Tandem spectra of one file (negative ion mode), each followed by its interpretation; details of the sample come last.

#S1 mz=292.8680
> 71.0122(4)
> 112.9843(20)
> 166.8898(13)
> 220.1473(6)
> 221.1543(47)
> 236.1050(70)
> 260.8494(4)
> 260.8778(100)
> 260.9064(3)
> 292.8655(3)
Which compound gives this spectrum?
Reads as inorganic or metal-containing ion. Confidence 0.80. The spectrum may be mixed. Observed at 28.7 min. CE 21.5.

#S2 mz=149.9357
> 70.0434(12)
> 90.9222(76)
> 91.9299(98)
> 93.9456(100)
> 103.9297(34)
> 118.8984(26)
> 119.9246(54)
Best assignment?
Reads as inorganic or metal-containing ion. Confidence 0.80. Observed at 28.7 min. CE 21.5.

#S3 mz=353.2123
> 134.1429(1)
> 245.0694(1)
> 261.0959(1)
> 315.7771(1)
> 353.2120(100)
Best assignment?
Best ion formula, uncertain: C23H29O3-. A better scan would help confirm this. Observed at 28.7 min. CE 21.5.

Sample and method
Organism or sample type: Solanum lycopersicum
MS platform: Thermo Q Exactive Plus Orbitrap
Study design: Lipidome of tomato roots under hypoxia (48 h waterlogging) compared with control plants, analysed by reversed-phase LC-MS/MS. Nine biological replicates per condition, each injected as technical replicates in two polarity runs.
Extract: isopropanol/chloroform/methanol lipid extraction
Material: roots
Method: C30 reversed phase, negative mode
Treatment: hypoxia (48 h waterlogging)
Strain: Moneymaker
Data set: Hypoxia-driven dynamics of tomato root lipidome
